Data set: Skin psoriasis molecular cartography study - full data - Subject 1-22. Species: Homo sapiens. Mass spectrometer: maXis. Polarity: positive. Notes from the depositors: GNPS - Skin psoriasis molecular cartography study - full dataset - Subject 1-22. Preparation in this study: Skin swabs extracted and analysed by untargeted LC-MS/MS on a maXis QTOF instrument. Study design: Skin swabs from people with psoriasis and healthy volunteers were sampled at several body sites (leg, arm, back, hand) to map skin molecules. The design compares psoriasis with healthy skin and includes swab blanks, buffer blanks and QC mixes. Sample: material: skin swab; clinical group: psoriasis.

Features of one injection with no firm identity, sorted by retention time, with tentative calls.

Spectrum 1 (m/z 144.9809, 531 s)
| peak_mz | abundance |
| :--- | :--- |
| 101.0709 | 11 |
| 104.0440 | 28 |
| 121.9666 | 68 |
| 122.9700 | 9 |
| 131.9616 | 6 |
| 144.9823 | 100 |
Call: Ion formula probably C2H7ClO3P+. Much of the strong signal is not assigned to this ion.

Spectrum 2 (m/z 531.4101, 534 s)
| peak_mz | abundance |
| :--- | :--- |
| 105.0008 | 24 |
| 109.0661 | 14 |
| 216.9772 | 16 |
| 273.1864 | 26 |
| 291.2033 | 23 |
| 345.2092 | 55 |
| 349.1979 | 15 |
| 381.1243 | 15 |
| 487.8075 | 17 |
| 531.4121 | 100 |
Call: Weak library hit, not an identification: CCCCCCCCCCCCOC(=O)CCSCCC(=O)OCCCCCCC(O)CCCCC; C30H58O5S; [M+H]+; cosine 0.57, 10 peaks. Formula: undetermined.

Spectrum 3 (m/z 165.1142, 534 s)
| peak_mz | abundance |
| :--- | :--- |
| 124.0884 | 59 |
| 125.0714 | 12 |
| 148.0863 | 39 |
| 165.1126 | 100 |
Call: Ion formula probably C8H13N4+. This scan alone may not settle the call.

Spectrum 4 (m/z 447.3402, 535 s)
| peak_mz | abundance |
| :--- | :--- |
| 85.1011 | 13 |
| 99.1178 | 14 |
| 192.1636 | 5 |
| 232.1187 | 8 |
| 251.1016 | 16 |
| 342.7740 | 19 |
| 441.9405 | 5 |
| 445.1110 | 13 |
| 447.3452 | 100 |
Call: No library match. Formula: undetermined. By mass alone: 99.1178 C7H15+, 85.1011 C6H13+.

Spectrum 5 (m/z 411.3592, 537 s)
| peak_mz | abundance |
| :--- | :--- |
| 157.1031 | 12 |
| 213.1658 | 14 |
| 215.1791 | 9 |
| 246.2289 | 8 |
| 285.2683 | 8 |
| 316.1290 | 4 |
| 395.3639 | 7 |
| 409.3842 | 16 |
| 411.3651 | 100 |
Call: Ion formula probably C29H47O+. This scan alone may not settle the call.

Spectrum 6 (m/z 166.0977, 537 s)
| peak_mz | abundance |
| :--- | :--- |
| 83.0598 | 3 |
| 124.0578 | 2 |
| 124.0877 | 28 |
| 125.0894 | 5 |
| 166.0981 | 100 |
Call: Ion formula probably C8H12N3O+. (p = 0.64).
Assigned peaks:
  83.0598 C4H7N2+ loss of C4H5NO
  124.0877 C6H10N3+ loss of C2H2O
  166.0981 C8H12N3O+ (precursor)

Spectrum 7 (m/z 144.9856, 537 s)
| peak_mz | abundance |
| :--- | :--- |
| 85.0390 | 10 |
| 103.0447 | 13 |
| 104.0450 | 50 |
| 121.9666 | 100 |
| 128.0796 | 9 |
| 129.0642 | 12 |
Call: Likely inorganic or metal-containing ion. (p = 0.80)

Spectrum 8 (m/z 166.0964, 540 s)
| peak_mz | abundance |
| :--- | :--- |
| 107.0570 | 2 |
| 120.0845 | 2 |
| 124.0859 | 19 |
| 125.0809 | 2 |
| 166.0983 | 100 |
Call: Likely formula C8H11N3O ([M+H]+, ion C8H12N3O+). (p = 0.88).
Assigned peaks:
  124.0859 C6H10N3+ loss of C2H2O
  166.0983 C8H12N3O+ (precursor)

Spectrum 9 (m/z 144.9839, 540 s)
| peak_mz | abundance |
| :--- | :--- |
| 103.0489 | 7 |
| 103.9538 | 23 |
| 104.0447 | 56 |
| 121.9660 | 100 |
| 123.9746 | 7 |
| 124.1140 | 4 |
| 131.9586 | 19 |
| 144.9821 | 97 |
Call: Ion formula probably C5H2N2NaS+. This scan alone may not settle the call. Much of the strong signal is not assigned to this ion.

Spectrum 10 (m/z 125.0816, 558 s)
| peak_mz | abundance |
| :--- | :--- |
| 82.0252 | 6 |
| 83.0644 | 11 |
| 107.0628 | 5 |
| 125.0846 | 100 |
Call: Ion formula probably C5H9N4+. This scan alone may not settle the call.

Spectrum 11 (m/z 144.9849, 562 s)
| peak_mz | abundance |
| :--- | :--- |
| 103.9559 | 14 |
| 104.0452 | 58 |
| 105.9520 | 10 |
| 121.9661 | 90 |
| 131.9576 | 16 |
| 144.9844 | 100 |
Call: Likely inorganic or metal-containing ion. This scan alone may not settle the call. (p = 0.61)

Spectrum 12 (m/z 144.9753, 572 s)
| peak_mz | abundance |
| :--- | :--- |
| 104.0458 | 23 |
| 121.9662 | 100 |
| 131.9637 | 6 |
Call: Likely inorganic or metal-containing ion. (p = 0.80)

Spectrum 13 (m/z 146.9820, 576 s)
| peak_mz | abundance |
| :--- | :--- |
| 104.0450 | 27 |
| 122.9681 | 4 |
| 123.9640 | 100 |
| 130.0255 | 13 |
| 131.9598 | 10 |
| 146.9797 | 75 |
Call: Likely inorganic or metal-containing ion. (p = 0.80)

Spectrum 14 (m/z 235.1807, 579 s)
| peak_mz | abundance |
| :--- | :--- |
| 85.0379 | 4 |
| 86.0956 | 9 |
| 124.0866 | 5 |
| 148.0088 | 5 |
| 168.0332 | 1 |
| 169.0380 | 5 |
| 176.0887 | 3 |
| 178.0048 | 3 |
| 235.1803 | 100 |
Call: Ion formula probably C14H23N2O+. This scan alone may not settle the call.

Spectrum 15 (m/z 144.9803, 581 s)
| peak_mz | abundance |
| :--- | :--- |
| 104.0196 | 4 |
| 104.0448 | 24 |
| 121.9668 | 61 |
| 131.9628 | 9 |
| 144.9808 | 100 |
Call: Ion formula probably C2H7ClO3P+. This scan alone may not settle the call.

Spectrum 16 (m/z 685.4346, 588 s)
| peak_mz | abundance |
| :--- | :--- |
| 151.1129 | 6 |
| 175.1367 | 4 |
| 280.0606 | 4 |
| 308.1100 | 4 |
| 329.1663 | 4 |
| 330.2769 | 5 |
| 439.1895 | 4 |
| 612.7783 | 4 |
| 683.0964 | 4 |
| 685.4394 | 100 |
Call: Ion formula C42H63NaO4P+; adduct and structure open. Another ion of the same compound would help confirm this.

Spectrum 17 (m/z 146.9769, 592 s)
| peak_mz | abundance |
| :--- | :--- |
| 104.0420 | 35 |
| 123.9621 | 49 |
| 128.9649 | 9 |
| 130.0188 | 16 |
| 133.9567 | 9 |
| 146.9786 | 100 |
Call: Likely inorganic or metal-containing ion. This scan alone may not settle the call. (p = 0.57)
